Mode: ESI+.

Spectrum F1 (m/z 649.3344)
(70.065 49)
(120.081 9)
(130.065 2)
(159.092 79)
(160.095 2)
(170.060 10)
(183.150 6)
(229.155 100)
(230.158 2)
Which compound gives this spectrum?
Assigned ions: 229.155 C11H21N2O3+, 159.092 C10H11N2+, 70.065 C4H8N+. Ion formula probably C34H45N6O7+. tR 4.1 min.

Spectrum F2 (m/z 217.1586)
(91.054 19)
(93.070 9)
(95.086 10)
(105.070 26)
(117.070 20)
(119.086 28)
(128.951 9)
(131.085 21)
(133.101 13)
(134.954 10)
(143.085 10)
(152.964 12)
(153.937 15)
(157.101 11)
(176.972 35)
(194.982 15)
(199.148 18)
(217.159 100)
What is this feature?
Mass differences fit H2O to 199.148. Ion formula C15H21O+; adduct and structure open. tR 5.5 min.

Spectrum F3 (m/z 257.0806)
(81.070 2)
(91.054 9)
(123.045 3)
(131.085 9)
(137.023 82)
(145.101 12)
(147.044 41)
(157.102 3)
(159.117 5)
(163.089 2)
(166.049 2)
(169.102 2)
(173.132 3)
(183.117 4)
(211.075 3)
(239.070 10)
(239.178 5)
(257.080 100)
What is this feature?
Mass differences fit H2O to 239.070. Likely isoliquiritigenin, O=C(C=Cc1ccc(O)cc1)c1ccc(O)cc1O or a close isomer (C15H12O4, [M+H]+). Class: Linear 1,3-diarylpropanoids. tR 5.0 min.
Ranked candidates for C15H12O4 [M+H]+: isoliquiritigenin, O=C(C=Cc1ccc(O)cc1)c1ccc(O)cc1O (0.41); Liquiritigenin, O=C1CC(c2ccc(O)cc2)Oc2cc(O)ccc21 (0.12); none of these (0.47)

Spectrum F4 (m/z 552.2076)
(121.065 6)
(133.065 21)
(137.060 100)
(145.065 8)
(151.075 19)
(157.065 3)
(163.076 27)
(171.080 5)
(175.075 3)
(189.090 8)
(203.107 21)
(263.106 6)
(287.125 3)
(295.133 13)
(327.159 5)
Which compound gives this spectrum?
Ion formula probably C26H34NO12+. tR 4.3 min.

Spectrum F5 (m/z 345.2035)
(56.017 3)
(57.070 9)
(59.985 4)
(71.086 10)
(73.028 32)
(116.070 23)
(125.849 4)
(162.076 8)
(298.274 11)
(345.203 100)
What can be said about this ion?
Fragment formulas: 73.028 C3H5O2+, 71.086 C5H11+, 57.070 C4H9+. Ion formula probably C19H30NaO4+. tR 6.5 min.
Ranked candidates for C19H30O4 [M+Na]+: 8-Gingerol, CCCCCCCC(O)CC(=O)CCc1ccc(O)c(OC)c1 (0.15); none of these (0.85)

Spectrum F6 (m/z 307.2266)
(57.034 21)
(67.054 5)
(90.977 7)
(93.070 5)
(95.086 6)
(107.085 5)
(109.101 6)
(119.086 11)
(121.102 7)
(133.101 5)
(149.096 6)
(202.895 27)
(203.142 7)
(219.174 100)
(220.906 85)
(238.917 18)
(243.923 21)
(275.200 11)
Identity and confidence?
Mass differences fit CH4O to 275.200. Ion formula probably C19H31O3+. Some main peaks are unassigned, so the spectrum may be mixed. tR 7.9 min.

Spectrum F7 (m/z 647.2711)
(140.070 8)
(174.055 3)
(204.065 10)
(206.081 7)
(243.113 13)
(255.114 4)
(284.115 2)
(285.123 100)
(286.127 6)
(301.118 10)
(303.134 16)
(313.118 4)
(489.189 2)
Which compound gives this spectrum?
Low-mass fragments fit 140.070 C7H10NO2+. Ranked ion formulas (unconfirmed): C34H39N4O9+ (100% of fragment height). tR 4.1 min.

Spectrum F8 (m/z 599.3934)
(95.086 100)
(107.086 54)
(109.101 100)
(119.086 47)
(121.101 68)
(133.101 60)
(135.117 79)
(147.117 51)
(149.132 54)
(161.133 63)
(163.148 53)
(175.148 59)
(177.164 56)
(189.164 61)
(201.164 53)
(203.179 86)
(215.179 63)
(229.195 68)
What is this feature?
[M+H-2H2O]+ of C36H58O9; a weak lead is soyasapogenol B 3-O-beta-glucuronide, CC1(C)CC(O)C2(C)CCC3(C)C(=CCC4C5(C)CCC(OC6OC(C(=O)O)C(O)C(O)C6O)C(C)(CO)C5CCC43C)C2C1 or something close to it. tR 5.2 min.
Ranked candidates for C36H58O9 [M+H-2H2O]+: soyasapogenol B 3-O-beta-glucuronide, CC1(C)CC(O)C2(C)CCC3(C)C(=CCC4C5(C)CCC(OC6OC(C(=O)O)C(O)C(O)C6O)C(C)(CO)C5CCC43C)C2C1 (0.24); none of these (0.76)

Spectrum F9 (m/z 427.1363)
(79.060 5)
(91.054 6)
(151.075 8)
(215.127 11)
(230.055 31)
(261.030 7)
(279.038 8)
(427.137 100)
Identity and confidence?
Ion formula probably C21H24NaO8+. tR 4.4 min.
Ranked candidates for C21H24O8 [M+Na]+: armaosigenin, COc1cc(C(O)C(CO)Oc2c(OC)cc(C=CC=O)cc2OC)ccc1O (0.17); none of these (0.83)

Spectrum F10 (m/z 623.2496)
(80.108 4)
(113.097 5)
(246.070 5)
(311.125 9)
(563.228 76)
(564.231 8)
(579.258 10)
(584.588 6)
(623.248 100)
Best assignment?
Mass differences fit CO2 to 579.258, C2H4O2 to 563.228. tR 7.1 min.

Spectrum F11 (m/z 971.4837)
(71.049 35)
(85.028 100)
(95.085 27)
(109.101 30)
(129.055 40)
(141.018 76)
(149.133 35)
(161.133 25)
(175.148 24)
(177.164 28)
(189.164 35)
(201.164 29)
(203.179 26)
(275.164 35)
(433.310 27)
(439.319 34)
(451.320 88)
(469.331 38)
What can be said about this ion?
Fragment formulas: 469.331 C30H45O4+, 451.320 C30H43O3+, 141.018 C6H5O4+, 129.055 C6H9O3+, 85.028 C4H5O2+, 71.049 C4H7O+. [M+H]+ of C48H74O20; a weak lead is CC1OC(OC2C(OC3C(OC4CCC5(C)C(CCC6(C)C5CC=C5C7CC(C)(C(=O)O)CC(=O)C7(C)CCC56C)C4(C)CO)OC(C(=O)O)C(O)C3O)OC(CO)C(O)C2O)C(O)C(O)C1O or something close to it. tR 4.7 min.

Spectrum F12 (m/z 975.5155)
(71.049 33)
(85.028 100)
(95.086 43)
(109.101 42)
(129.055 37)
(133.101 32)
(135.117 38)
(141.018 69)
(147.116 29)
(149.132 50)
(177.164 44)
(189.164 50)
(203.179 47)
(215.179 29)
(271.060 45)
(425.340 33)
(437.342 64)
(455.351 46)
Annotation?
Fragments: 437.342 C30H45O2+, 189.164 C14H21+, 141.018 C6H5O4+, 85.028 C4H5O2+. [M+H]+ of C48H78O20; a weak lead is CC1OC(OC2C(OC3C(OC4CCC5(C)C(CCC6(C)C5CC=C5C7CC(C)(CO)C(O)C(O)C7(C)CCC56C)C4(C)CO)OC(C(=O)O)C(O)C3O)OC(CO)C(O)C2O)C(O)C(O)C1O or something close to it. Class: Prenol lipids. tR 4.2 min.

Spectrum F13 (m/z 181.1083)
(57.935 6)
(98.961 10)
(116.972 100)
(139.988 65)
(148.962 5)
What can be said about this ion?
Ion formula probably C8H13N4O+. Another ion of the same compound would help confirm this. Some main peaks are unassigned, so the spectrum may be mixed. tR 10.4 min.

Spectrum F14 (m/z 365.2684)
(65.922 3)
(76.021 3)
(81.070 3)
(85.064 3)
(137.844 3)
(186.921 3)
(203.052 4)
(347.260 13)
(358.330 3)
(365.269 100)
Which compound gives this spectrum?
Ion formula probably C22H37O4+. tR 8.2 min.

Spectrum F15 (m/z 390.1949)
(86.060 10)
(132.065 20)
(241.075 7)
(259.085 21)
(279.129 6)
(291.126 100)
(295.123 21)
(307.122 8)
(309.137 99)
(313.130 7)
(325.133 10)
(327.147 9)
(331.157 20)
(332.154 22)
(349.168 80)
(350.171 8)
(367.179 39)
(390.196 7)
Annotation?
Low-mass fragments fit 132.065 C5H10NO3+, 86.060 C4H8NO+. Ranked ion formulas (unconfirmed): C18H32NO6S+ (75% of fragment height). tR 6.1 min.

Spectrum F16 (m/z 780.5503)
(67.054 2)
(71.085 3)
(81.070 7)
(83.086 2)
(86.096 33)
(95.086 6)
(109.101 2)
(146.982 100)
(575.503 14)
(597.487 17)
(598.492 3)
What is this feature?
Ion C42H80NNaO8P+, likely [M+Na]+ of C42H80NO8P; structure open. Class: Glycerophospholipids. tR 8.1 min.

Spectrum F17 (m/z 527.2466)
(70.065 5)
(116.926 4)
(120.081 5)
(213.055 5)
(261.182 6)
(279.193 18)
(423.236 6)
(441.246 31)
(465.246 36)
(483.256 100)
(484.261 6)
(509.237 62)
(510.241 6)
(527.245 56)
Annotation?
Mass differences fit H2O to 509.237, CO2 to 483.256, C3H2O3 to 441.246. Ion C24H40NaO11+, likely [M+Na]+ of C24H40O11; structure open. tR 4.3 min.

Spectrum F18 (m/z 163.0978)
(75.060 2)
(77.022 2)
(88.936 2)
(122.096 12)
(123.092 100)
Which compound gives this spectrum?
Ion C8H11N4+, likely [M+H]+ of C8H10N4; structure open. tR 9.8 min.
Ranked candidates for C8H10N4 [M+H]+: 5-(5-amino-1H-pyrrol-2-yl)-1H-pyrrol-2-amine, Nc1ccc(-c2ccc(N)[nH]2)[nH]1 (0.12); C(#CC1NC=CN1)C1NC=CN1 (0.05); Benzene-1,3-dicarboximidamide, N=C(N)c1cccc(C(=N)N)c1 (0.04); none of these (0.79)

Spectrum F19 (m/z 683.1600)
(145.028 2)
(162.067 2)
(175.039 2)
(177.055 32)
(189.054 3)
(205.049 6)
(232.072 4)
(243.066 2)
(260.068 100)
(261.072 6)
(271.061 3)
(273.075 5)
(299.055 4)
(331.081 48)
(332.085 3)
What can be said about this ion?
Ranked ion formulas (unconfirmed): C31H32NaO16+ (100% of fragment height). tR 4.6 min.

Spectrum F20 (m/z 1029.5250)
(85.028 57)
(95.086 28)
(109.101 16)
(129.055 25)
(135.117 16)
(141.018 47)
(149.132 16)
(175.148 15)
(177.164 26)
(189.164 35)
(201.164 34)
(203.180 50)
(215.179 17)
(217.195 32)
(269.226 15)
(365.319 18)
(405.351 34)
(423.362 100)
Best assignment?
Likely Pisumsaponin I, CC1OC(OC2C(OC3C(OC4CCC5(C)C(CCC6(C)C5CC=C5C7CC(C)(C)CC(OC(=O)CC(=O)O)C7(C)CCC56C)C4(C)CO)OC(C(=O)O)C(O)C3O)OC(CO)C(O)C2O)C(O)C(O)C1O or a close isomer (C51H80O21, [M+H]+). Class: Prenol lipids. tR 5.0 min.
Ranked candidates for C51H80O21 [M+H]+: Pisumsaponin I, CC1OC(OC2C(OC3C(OC4CCC5(C)C(CCC6(C)C5CC=C5C7CC(C)(C)CC(OC(=O)CC(=O)O)C7(C)CCC56C)C4(C)CO)OC(C(=O)O)C(O)C3O)OC(CO)C(O)C2O)C(O)C(O)C1O (0.08); 3-(4'O-Malonyl)Rha(1-2)Gal(1-2)GluA-Soyasaponenol B( NMR), CC1OC(OC2C(OC3C(OC4CCC5(C)C(CCC6(C)C5CC=C5C7CC(C)(C)CC(O)C7(C)CCC56C)C4(C)CO)OC(C(=O)O)C(O)C3O)OC(CO)C(O)C2O)C(O)C(O)C1OC(=O)CC(=O)O (0.06); none of these (0.86)

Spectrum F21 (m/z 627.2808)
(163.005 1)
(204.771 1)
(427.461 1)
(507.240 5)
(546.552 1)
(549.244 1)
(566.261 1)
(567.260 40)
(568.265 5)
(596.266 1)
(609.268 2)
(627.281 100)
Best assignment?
Mass differences fit C2H4O2 to 567.260. Ion C35H39N4O7+, likely [M+H]+ of C35H38N4O7; structure open. Class: Tetrapyrroles and derivatives. tR 6.3 min.
Ranked candidates for C35H38N4O7 [M+H]+: CCC1c2cc3[nH]c4c(c3C)C(=O)C(O)(C(=O)OC)c4c3nc(cc4[nH]c(cc(n2)C1C)c(C(C)=O)c4C)C(C)C3CCC(=O)O (0.42); none of these (0.58)

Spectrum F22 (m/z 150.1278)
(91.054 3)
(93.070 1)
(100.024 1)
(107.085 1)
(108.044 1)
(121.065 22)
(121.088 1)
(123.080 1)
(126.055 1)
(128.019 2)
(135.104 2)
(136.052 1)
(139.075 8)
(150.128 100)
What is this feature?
Mass differences fit C3H9N to 91.054. Fragment formulas: 93.070 C7H9+, 91.054 C7H7+. Ion formula C10H16N+; adduct and structure open. tR 6.1 min.

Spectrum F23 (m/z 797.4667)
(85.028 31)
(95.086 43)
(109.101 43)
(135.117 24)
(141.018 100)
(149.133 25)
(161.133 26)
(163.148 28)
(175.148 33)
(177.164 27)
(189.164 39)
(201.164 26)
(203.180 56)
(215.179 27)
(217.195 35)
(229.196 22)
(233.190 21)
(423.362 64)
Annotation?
Fragment formulas: 423.362 C30H47O+, 203.180 C15H23+, 189.164 C14H21+, 141.018 C6H5O4+, 109.101 C8H13+, 95.086 C7H11+. [M+H]+ of C42H68O14; a weak lead is Soyasaponin III, CC1(C)CC(O)C2(C)CCC3(C)C(=CCC4C5(C)CCC(OC6OC(C(=O)O)C(O)C(O)C6OC6OC(CO)C(O)C(O)C6O)C(C)(CO)C5CCC43C)C2C1 or something close to it. tR 5.2 min.
Ranked candidates for C42H68O14 [M+H]+: Soyasaponin III, CC1(C)CC(O)C2(C)CCC3(C)C(=CCC4C5(C)CCC(OC6OC(C(=O)O)C(O)C(O)C6OC6OC(CO)C(O)C(O)C6O)C(C)(CO)C5CCC43C)C2C1 (0.29); none of these (0.71)

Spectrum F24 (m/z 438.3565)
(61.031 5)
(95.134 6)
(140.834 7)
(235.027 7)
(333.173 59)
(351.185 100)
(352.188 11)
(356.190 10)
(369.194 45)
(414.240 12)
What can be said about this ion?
Ion formula probably C24H49NNaO4+. Another ion of the same compound would help confirm this. Some main peaks are unassigned, so the spectrum may be mixed. tR 6.7 min.

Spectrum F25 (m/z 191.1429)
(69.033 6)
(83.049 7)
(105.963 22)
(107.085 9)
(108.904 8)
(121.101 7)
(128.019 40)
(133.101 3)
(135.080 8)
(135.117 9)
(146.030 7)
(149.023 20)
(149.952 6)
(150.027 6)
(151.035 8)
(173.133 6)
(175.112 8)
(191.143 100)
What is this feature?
Mass differences fit H2O to 173.133, C4H8 to 135.080. Fragments: 135.117 C10H15+, 107.085 C8H11+. Ion C13H19O+, likely [M+H]+ of C13H18O; structure open. tR 6.5 min.

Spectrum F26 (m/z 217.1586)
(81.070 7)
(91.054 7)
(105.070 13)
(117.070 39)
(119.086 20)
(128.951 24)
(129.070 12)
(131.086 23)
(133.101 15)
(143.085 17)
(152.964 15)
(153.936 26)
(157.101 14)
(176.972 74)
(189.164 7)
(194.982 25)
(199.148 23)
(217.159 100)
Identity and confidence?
Mass differences fit H2O to 199.148. Ion formula C15H21O+; adduct and structure open. tR 5.1 min.

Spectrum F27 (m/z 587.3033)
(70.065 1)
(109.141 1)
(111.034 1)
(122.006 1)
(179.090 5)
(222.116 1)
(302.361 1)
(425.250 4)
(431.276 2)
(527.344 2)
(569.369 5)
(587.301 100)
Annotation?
Mass differences fit C6H10O5 to 425.250. Low-mass fragments fit 70.065 C4H8N+. tR 4.3 min.

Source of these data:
Species named by the depositors: Mammalia
MS platform: Q Exactive
Preparation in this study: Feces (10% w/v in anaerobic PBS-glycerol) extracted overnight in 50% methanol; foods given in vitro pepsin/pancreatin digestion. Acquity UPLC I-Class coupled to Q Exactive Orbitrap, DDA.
Method: LC-MS/MS, Q Exactive, DDA
Extract: 50% methanol
Material: in vitro digested food
Title: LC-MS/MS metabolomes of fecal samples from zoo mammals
Keywords: Feces
MassIVE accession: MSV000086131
